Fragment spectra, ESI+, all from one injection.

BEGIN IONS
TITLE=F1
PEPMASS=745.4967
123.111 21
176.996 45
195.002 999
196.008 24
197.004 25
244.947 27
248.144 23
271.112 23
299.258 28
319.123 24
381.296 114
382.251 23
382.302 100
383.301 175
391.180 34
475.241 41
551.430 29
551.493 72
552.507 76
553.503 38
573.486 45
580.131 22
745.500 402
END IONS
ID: Likely formula C38H75O10P ([M+Na]+, ion C38H75NaO10P+). Class: Glycerophospholipids. Observed at 469 s.
Peak formulas, by exact mass: 475.241 C21H41NaO8P+ | 745.500 precursor

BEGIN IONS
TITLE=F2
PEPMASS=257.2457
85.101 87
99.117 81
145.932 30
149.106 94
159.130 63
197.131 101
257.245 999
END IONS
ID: The ion is C16H33O2+. A better scan would help confirm this. Observed at 459 s.

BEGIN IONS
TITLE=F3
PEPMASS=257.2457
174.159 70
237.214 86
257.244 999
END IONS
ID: The ion is C16H33O2+. A better scan would help confirm this. Observed at 459 s.

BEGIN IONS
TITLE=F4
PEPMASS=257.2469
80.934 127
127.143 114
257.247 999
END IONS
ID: Best ion formula, uncertain: C16H33O2+. A better scan would help confirm this. Observed at 455 s.

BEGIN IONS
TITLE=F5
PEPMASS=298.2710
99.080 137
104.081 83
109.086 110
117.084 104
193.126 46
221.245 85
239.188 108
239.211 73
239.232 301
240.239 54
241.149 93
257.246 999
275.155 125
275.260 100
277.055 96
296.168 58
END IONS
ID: Best ion formula, uncertain: C18H36NO2+. Observed at 459 s.
Peak formulas, by exact mass: 99.080 C6H11O+ | 257.246 C16H33O2+ (loss of C2H3N)

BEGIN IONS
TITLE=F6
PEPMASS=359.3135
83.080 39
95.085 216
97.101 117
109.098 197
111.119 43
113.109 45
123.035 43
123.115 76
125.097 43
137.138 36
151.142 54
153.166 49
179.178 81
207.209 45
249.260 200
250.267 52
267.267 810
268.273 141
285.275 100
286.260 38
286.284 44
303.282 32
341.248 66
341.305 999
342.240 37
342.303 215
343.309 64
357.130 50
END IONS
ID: Likely the lipid MG 18:0 (C21H42O4, [M+H]+). Observed at 469 s.
Peak formulas, by exact mass: 95.085 C7H11+ | 97.101 C7H13+ | 123.115 C9H15+ | 125.097 C8H13O+ | 179.178 C13H23+ | 267.267 C18H35O+ (loss of C3H8O3) | 285.275 C18H37O2+ (loss of C3H6O2) | 341.305 C21H41O3+ (loss of H2O)

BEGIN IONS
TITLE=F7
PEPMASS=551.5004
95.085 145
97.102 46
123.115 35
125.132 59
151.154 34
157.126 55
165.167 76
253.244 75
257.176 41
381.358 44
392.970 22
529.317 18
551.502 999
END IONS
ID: Best ion formula, uncertain: C35H67O4+. Observed at 467 s.
Peak formulas, by exact mass: 95.085 C7H11+ | 97.102 C7H13+ | 123.115 C9H15+ | 125.132 C9H17+ | 257.176 C14H25O4+ | 551.502 precursor

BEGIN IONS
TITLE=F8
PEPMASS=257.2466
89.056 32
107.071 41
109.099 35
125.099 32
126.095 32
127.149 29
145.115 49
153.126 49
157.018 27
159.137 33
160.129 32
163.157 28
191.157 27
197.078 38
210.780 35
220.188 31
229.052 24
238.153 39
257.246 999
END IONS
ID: The ion is C16H33O2+. A better scan would help confirm this. Observed at 456 s.

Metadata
Sample origin: Staphylococcus aureus
MS platform: maXis
Clinical group: atopic dermatitis
Material: bacterial isolate extract
Extract: ethyl acetate/methanol 50/50, SPE Oasis HLB
Dataset: Staphylococcus aureus with Solid Phase Extraction
